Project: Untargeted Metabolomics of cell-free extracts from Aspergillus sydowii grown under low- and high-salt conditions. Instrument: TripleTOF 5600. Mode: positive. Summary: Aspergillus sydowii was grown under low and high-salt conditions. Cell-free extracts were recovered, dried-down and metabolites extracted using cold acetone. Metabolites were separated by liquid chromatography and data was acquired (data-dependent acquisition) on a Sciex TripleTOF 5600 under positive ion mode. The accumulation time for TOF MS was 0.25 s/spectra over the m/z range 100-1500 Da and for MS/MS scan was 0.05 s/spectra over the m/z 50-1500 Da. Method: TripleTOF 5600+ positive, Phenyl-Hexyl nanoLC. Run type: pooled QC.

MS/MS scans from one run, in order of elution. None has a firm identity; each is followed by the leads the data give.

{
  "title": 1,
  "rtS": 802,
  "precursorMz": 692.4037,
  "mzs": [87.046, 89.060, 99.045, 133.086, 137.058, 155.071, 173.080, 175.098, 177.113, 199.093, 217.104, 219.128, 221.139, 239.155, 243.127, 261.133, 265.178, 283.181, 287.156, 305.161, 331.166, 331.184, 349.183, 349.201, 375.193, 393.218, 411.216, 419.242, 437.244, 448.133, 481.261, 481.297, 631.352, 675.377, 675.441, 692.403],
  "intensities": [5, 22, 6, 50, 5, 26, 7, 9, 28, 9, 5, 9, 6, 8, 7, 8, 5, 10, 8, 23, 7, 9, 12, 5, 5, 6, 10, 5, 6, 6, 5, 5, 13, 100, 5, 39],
  "ann": ["", "C4H9O2+", "C5H7O2+", "C6H13O3+", "", "C8H11O3+", "C8H13O4+", "C8H15O4+", "C8H17O4+", "", "", "", "C10H21O5+", "", "", "C12H21O6+", "C16H25O3+", "", "", "C14H25O7+", "", "", "", "C20H29O5+", "C25H27O3+", "", "", "", "", "", "", "C23H45O10+", "C28H55O15+ loss of C2H7NO", "C30H59O16+ loss of NH3", "", "C30H62NO16+ (precursor)"]
}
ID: Likely formula C30H58O16 ([M+NH4]+, ion C30H62NO16+). Estimated probability 0.88.
Candidates for C30H58O16 [M+NH4]+, with the chance of each: OCCOCCOCCOCCOCCOCCOC1COC2C(OCCOCCOCCOCCOCCOCCO)COC12 (in silico): 8%; O=C(O)CCCCC(=O)OCCOCCOCCOCCOCCOCCOCCOCCOCCOCCOCCOCCO: 4%; O=C(CCCCC(=O)OCCOCCOCCOCCOCCOCCO)OCCOCCOCCOCCOCCOCCO (in silico): 3%; none of these: 85%

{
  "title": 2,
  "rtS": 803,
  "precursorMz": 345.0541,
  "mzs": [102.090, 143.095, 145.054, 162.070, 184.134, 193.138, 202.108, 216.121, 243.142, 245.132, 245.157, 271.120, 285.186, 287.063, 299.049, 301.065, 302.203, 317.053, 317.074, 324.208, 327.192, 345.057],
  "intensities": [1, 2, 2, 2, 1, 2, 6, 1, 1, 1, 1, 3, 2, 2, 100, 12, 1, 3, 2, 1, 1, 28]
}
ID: Mass differences fit CO2 to 301.065, CH2O2 to 299.049. No confident formula. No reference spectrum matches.

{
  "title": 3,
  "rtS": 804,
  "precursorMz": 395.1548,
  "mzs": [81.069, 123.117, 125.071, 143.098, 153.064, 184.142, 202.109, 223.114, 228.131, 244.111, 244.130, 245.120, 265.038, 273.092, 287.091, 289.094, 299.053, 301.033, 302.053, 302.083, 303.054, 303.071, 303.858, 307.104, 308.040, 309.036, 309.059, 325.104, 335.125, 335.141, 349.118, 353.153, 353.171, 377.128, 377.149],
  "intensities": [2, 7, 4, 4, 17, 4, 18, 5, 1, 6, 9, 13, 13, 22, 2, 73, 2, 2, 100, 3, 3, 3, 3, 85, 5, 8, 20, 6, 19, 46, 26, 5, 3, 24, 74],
  "ann": ["", "C9H15+", "C6H9N2O+", "", "", "", "C9H16NO4+ loss of C13H7NO", "C16H15O+ loss of C6H8N2O4", "", "C18H14N+ loss of C4H9NO5", "", "", "", "C19H13O2+ loss of C3H10N2O3", "", "", "", "", "", "", "", "", "", "", "", "", "", "", "", "C20H19N2O3+ loss of C2H4O2", "C20H17N2O4+ loss of C2H6O", "C20H21N2O4+ loss of C2H2O", "", "", "C22H21N2O4+ loss of H2O"]
}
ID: Best ion formula, uncertain: C22H23N2O5+. Estimated probability 0.56.

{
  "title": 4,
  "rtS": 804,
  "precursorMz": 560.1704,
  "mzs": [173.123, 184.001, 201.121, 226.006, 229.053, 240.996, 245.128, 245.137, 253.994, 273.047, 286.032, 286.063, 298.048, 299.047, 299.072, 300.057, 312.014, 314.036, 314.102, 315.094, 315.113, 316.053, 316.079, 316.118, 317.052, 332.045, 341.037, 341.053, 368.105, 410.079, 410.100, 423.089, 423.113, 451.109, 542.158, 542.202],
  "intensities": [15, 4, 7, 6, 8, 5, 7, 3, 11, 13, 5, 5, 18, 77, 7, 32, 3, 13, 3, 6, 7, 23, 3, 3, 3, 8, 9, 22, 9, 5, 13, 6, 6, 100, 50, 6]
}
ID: Candidate ion formulas, none certain: C26H30N3O9S+ 0.11. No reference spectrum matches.

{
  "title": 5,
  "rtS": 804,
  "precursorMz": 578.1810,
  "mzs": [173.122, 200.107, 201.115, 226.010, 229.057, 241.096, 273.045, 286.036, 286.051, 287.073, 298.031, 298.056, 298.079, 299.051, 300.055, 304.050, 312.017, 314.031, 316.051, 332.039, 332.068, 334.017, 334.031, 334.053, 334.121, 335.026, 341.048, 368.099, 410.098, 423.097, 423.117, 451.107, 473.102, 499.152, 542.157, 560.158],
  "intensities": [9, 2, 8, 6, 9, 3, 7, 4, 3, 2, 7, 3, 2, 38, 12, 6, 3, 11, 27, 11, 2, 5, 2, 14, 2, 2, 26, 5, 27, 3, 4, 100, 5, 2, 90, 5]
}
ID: Candidate ion formulas, none certain: C34H28NO8+ 0.15. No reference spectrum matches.

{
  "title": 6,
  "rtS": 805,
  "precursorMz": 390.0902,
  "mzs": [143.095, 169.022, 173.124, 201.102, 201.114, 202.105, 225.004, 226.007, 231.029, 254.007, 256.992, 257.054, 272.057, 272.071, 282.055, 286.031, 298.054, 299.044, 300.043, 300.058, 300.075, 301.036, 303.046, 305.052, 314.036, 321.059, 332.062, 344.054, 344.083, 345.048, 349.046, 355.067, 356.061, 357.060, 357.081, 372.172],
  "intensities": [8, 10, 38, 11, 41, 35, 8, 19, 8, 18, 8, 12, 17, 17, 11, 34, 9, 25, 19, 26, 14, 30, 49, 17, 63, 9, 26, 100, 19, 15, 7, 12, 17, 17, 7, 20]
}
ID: Candidate ion formulas, none certain: C18H17FN3O4S+ 0.12. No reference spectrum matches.

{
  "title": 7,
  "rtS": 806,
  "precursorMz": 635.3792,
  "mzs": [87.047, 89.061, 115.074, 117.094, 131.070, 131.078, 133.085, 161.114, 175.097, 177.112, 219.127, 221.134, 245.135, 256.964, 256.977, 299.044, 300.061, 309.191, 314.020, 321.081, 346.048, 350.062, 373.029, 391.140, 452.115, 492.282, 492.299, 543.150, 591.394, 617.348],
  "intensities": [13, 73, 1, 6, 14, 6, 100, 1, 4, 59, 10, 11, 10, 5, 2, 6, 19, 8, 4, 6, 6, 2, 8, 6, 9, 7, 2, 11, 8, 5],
  "ann": ["", "C4H9O2+", "", "", "C6H11O3+", "", "C6H13O3+", "", "C8H15O4+", "C8H17O4+", "", "C17H17+", "C19H17+", "CH5O15+", "", "", "", "C14H29O7+", "", "C12H17O10+", "", "", "", "", "", "", "", "", "", ""]
}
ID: [M+H]+ of C28H58O15; best candidate, uncertain: HO-PEG14-OH, OCCOCCOCCOCCOCCOCCOCCOCCOCCOCCOCCOCCOCCOCCO. Likely class: Organooxygen compounds. Estimated probability 0.64.
Candidates for C28H58O15 [M+H]+, with the chance of each: HO-PEG14-OH, OCCOCCOCCOCCOCCOCCOCCOCCOCCOCCOCCOCCOCCOCCO: 64%; none of these: 36%

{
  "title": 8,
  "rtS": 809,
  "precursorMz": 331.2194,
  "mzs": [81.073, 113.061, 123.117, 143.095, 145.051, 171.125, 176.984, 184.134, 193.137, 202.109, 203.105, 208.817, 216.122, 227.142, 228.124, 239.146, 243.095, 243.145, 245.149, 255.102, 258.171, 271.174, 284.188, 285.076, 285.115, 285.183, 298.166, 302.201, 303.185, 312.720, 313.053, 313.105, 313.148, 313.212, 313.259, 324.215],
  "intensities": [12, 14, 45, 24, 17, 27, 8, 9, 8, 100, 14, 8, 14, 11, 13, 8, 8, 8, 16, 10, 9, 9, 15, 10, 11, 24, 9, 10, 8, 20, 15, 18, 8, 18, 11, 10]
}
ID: Mass differences fit H2O to 313.212. Candidate ion formulas, none certain: C16H31N2O5+ 0.55. If right, neutral C16H30N2O5, [M+H]+. Assuming C16H31N2O5+: main product ions: 313.212 C16H29N2O4+, 285.183 C14H25N2O4+, 284.188 C15H26NO4+, 258.171 C13H24NO4+, 245.149 C11H21N2O4+, 228.124 C11H18NO4+, 216.122 C10H18NO4+, 202.109 C9H16NO4+, 184.134 C10H18NO2+, 145.051 C6H9O4+, 123.117 C9H15+, 113.061 C6H9O2+. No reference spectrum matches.

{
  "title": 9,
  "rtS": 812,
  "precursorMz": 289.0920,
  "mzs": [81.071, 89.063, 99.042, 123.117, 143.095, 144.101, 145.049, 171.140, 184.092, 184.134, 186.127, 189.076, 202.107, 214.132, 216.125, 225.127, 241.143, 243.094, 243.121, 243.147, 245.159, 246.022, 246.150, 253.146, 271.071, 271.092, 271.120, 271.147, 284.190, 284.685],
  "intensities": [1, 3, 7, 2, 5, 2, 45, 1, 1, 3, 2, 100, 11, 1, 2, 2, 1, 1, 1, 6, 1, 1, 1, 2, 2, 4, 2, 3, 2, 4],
  "ann": ["", "", "", "", "", "", "C6H9O4+ loss of C6H8O4", "", "", "", "", "C8H13O5+ loss of C4H4O3", "", "", "", "", "", "", "", "", "", "", "", "", "", "", "", "", "", ""]
}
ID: Best ion formula, uncertain: C12H17O8+. Another ion of the same compound would help confirm this. Estimated probability 0.83.

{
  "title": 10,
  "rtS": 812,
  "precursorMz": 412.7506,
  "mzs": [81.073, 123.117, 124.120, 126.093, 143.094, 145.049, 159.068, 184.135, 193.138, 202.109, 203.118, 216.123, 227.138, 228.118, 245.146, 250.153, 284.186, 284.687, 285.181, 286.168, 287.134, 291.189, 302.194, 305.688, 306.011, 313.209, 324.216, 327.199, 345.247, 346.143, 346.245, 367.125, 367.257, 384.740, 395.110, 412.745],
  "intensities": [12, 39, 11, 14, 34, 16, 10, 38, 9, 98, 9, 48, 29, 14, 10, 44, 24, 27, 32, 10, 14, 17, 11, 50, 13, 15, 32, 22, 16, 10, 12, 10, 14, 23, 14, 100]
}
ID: Small ions: 126.093 C7H12NO+, 123.117 C9H15+. No confident formula. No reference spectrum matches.

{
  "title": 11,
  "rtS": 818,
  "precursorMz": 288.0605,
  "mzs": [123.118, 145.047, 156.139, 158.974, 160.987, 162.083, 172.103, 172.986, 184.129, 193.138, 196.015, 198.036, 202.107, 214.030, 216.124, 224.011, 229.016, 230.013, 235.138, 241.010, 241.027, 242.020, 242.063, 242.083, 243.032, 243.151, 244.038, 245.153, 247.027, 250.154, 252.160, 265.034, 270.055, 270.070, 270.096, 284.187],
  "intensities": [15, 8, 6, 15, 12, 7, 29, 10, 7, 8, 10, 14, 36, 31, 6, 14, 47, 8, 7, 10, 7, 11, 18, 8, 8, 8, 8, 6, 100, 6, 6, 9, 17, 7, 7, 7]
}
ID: Mass differences fit C2H6O to 242.020. No confident formula. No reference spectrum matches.

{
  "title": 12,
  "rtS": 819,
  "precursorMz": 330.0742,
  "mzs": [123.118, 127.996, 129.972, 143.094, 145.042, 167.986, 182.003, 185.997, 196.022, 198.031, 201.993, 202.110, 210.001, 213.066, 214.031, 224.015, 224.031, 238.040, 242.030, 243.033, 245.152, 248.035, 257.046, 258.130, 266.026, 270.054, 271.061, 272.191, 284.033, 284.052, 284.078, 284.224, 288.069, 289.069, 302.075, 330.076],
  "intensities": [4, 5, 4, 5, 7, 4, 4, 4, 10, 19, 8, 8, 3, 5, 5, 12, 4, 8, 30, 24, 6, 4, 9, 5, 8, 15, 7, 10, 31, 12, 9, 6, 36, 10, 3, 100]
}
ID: Mass differences fit C2H6O to 284.033, C2H4O2 to 270.054, C5H8O4 to 198.031. Small ions: 123.118 C9H15+. No confident formula. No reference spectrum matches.

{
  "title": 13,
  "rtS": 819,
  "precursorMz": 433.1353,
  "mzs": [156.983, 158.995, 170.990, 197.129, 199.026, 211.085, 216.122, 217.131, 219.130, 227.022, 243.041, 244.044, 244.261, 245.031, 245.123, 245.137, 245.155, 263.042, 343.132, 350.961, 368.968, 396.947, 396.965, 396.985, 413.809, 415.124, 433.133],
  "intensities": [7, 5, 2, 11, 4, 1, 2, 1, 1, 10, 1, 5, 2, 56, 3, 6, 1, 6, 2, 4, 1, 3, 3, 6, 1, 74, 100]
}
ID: Mass differences fit H2O to 415.124. Candidate ion formulas, none certain: C20H25N4O3S2+ 0.13. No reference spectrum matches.

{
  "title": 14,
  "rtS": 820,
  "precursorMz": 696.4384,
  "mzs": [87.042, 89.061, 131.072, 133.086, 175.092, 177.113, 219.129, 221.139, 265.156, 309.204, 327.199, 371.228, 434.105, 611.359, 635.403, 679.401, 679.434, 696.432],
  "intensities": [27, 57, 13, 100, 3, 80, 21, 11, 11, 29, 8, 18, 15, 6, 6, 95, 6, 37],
  "ann": ["", "C4H9O2+ from *CCOCCO", "C6H11O3+", "C6H13O3+ from *CCOCCOCCO", "", "C8H17O4+ from *CCOCCOCCOCCO", "", "C10H21O5+ from *CCOCCOCCOCCOCCO", "", "C18H29O4+", "", "C16H35O9+ from *OCCOCCOCCOCCOCCOCCOCCOCCO", "", "C29H55O13+ loss of CH11NO3", "", "", "", "C30H66NO16+ (precursor)"]
}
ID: [M+NH4]+ of C30H62O16, probably HO-PEG15-OH, OCCOCCOCCOCCOCCOCCOCCOCCOCCOCCOCCOCCOCCOCCOCCO. This scan alone may not settle the call. Estimated probability 0.72.
Candidates for C30H62O16 [M+NH4]+, with the chance of each: HO-PEG15-OH, OCCOCCOCCOCCOCCOCCOCCOCCOCCOCCOCCOCCOCCOCCOCCO: 72%; none of these: 28%

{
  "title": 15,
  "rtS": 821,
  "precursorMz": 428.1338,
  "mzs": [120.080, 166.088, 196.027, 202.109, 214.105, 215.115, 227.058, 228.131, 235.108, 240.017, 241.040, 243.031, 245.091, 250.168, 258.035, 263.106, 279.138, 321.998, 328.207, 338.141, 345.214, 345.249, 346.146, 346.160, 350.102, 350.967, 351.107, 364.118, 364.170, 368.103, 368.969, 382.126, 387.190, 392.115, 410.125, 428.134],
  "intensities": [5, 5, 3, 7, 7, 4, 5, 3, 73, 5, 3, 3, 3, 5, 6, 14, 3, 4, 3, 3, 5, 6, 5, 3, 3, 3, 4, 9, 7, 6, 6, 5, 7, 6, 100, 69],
  "ann": ["C8H10N+", "C9H12NO2+", "", "", "", "", "", "", "", "", "", "", "", "", "", "C18H15O2+ loss of C4H7NO6", "", "", "", "", "", "", "", "", "", "", "", "C21H18NO5+ loss of CH2O2 + H2O", "", "", "", "C21H20NO6+ loss of CH2O2", "", "C22H18NO6+ loss of 2 H2O", "C22H20NO7+ loss of H2O", "C22H22NO8+ (precursor)"]
}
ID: Best ion formula, uncertain: C22H22NO8+. Estimated probability 0.63.
Candidates for C22H23NO9 [M+H-H2O]+, with the chance of each: Azicemicin B, COc1c(O)cc2c(OC)c3c(c(O)c2c1O)C(=O)CC1CC(O)(C2CN2)CC(=O)C31O: 20%; none of these: 80%
